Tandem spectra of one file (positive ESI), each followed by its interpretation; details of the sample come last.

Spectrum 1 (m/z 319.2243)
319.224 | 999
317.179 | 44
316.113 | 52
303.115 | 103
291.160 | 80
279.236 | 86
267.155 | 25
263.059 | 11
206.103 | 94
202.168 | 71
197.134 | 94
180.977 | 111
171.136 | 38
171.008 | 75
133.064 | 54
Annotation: Best ion formula, uncertain: C18H32NaO3+. Another ion of the same compound would help confirm this. Eluted at 394 s.

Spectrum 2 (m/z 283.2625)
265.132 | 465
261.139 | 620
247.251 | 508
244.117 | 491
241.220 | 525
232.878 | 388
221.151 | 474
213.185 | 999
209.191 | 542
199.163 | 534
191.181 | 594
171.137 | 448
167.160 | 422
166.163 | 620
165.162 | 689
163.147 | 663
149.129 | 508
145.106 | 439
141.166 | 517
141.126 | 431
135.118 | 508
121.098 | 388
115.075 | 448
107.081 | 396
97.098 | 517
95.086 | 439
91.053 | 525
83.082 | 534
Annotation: The ion is C18H35O2+. Much of the strong signal is not assigned to this ion. Eluted at 396 s.

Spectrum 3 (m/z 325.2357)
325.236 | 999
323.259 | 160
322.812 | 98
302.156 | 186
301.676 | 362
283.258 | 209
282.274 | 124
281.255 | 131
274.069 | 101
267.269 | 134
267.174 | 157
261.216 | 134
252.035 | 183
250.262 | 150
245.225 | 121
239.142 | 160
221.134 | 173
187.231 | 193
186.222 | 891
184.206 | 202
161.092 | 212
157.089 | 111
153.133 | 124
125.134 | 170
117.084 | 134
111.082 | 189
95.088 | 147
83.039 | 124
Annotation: Best ion formula, uncertain: C17H34NaO4+. Another ion of the same compound would help confirm this. Much of the strong signal is not assigned to this ion. Eluted at 398 s.

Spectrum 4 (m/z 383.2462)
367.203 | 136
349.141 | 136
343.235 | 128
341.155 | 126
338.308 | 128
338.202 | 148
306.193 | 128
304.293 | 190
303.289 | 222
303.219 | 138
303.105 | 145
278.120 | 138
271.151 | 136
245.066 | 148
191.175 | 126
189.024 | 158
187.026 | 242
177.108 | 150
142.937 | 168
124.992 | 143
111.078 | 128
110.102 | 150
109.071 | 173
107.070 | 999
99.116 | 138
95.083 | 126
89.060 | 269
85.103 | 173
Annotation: Best ion formula, uncertain: C18H39O6S+. A better scan would help confirm this. Eluted at 400 s.

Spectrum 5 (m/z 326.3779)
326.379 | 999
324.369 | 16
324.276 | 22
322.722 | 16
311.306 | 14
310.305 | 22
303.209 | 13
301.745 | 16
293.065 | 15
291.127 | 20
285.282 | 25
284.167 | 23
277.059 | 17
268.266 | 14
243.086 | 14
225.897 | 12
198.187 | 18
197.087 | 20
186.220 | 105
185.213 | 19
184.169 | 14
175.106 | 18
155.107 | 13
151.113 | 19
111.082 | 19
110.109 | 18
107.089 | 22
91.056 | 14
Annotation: Tentatively Didecyl-dimethylammonium, CCCCCCCCCC[N+](C)(C)CCCCCCCCCC or a related isomer (C22H48N, [M]+). Eluted at 401 s.

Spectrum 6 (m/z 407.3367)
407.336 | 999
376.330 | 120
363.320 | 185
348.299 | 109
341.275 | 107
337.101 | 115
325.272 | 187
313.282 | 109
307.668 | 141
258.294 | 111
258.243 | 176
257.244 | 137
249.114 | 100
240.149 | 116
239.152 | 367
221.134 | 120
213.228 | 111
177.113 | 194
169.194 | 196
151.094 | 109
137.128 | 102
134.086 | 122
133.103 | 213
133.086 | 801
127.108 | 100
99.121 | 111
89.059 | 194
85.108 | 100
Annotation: Tentatively Laureth-5, CCCCCCCCCCCCOCCOCCOCCOCCOCCO or a related isomer (C22H46O6, [M+H]+). Eluted at 405 s.

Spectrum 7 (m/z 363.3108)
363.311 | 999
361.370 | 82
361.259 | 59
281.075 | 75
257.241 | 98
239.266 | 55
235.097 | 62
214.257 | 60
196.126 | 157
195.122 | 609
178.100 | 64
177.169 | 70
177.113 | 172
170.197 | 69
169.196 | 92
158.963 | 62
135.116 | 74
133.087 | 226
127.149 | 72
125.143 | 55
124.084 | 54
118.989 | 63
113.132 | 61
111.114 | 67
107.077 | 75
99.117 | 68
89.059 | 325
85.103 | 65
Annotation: Tentatively 3,6,9,12-Tetraoxatetracosan-1-ol, CCCCCCCCCCCCOCCOCCOCCOCCO or a related isomer (C20H42O5, [M+H]+). Likely class: Organooxygen compounds. Eluted at 406 s.
Assigned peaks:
85.103 C6H13+
99.117 C7H15+
113.132 C8H17+
127.149 C9H19+
135.116 C10H15+
169.196 C12H25+
195.122 C8H19O5+
363.311 precursor
Candidates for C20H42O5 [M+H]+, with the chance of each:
3,6,9,12-Tetraoxatetracosan-1-ol, CCCCCCCCCCCCOCCOCCOCCOCCO, p=0.40
2-[2-[2-[2-(3-methylundecoxy)ethoxy]ethoxy]ethoxy]ethanol, CCCCCCCCC(C)CCOCCOCCOCCOCCO, p=0.06
2-[2-[2-[2-(3-ethyldecoxy)ethoxy]ethoxy]ethoxy]ethanol, CCCCCCCC(CC)CCOCCOCCOCCOCCO, p=0.05
2-[2-[2-[2-(5-methylundecoxy)ethoxy]ethoxy]ethoxy]ethanol, CCCCCCC(C)CCCCOCCOCCOCCOCCO, p=0.04
2-[2-[2-[2-(4-methylundecoxy)ethoxy]ethoxy]ethoxy]ethanol, CCCCCCCC(C)CCCOCCOCCOCCOCCO, p=0.03
none of these, p=0.42

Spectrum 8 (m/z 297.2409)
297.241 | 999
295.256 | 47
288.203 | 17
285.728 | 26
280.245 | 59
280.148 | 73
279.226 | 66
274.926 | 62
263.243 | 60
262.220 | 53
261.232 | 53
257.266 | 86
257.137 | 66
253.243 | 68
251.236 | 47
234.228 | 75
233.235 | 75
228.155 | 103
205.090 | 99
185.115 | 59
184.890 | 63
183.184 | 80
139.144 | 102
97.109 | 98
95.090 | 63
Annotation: Best ion formula, uncertain: C18H33O3+. A better scan would help confirm this. Eluted at 409 s.

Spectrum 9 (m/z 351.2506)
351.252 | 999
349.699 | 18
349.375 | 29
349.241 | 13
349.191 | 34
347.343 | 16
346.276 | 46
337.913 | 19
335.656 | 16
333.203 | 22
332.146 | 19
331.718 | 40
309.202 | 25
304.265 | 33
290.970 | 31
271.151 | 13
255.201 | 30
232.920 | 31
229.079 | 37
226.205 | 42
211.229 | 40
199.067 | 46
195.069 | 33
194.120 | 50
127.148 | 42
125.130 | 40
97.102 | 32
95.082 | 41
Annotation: Best ion formula, uncertain: C19H36NaO4+. Another ion of the same compound would help confirm this. Eluted at 413 s.

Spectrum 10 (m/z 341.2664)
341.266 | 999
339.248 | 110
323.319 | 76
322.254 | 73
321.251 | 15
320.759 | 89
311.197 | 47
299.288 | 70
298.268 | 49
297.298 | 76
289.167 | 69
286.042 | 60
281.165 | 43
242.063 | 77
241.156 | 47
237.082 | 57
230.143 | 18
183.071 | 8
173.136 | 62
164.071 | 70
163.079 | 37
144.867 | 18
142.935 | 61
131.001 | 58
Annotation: Best ion formula, uncertain: C18H38NaO4+. Another ion of the same compound would help confirm this. Eluted at 414 s.

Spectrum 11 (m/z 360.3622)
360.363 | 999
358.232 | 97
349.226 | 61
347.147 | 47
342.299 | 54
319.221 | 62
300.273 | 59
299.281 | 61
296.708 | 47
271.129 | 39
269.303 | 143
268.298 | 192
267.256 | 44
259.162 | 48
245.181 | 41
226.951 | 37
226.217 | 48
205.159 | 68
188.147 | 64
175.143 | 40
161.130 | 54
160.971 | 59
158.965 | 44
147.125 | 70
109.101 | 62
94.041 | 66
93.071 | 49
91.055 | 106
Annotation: Tentatively Cetalkonium, CCCCCCCCCCCCCCCC[N+](C)(C)Cc1ccccc1 or a related isomer (C25H46N, [M]+). Eluted at 418 s.

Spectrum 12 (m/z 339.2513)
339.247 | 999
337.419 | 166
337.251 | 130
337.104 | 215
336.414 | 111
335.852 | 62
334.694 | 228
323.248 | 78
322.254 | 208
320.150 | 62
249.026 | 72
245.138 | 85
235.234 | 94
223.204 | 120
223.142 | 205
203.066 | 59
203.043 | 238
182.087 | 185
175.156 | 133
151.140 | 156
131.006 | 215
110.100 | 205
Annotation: Best ion formula, uncertain: C18H36NaO4+. Another ion of the same compound would help confirm this. Much of the strong signal is not assigned to this ion. Eluted at 420 s.

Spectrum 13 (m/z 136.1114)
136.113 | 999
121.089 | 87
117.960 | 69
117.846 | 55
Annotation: Best ion formula, uncertain: C9H14N+. Eluted at 422 s.

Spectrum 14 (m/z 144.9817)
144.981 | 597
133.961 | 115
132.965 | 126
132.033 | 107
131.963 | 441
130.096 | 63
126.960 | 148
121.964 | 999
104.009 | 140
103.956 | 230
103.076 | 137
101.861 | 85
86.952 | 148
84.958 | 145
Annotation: Likely iron adduct ion: FeC3H7NO2+. Eluted at 422 s.

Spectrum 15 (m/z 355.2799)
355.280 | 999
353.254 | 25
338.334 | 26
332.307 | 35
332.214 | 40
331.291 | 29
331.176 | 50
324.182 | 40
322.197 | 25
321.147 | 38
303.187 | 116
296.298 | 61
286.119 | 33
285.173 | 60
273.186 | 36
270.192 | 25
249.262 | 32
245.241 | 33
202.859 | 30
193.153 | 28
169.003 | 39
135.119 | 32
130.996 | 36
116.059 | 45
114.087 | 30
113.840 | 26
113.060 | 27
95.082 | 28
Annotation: Best ion formula, uncertain: C21H39O4+. A better scan would help confirm this. Eluted at 429 s.

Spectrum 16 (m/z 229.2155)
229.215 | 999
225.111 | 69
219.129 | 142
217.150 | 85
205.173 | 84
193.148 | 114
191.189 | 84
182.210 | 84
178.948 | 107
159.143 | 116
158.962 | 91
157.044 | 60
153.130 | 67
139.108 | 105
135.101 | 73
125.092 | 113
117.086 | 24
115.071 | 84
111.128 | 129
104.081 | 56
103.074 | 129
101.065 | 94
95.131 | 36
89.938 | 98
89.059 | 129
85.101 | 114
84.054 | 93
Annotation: Best ion formula, uncertain: C14H29O2+. A better scan would help confirm this. Eluted at 430 s.

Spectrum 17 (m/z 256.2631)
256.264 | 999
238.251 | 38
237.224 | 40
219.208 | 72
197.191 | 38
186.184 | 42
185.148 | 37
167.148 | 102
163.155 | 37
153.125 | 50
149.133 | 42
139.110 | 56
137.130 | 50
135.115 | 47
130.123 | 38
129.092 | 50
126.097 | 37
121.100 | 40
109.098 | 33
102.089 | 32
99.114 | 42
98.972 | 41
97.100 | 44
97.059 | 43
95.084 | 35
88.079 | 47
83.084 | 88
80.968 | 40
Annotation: Best ion formula, uncertain: C16H34NO+. Eluted at 439 s.

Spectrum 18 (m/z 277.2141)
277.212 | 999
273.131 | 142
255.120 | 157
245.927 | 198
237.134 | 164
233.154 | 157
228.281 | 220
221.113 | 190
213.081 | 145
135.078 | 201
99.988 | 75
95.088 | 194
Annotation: The ion is C16H30NaO2+. Another ion of the same compound would help confirm this. Much of the strong signal is not assigned to this ion. Eluted at 443 s.

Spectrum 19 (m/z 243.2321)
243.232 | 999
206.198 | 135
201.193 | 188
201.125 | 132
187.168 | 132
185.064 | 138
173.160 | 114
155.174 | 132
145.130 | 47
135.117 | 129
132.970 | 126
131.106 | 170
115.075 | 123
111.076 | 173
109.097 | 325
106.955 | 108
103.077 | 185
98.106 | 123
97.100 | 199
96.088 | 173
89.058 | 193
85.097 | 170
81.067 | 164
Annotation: The ion is C15H31O2+. Much of the strong signal is not assigned to this ion. Eluted at 452 s.

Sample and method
Organism: Homo sapiens
Instrument: maXis
Sample: time: 4 months after first collection (Time2); extract: ethanol-water (1:1); material: phone surface swab; method: maXis Impact, ESI positive
Title: Trace detection 10 volunteers 4 months later Time2
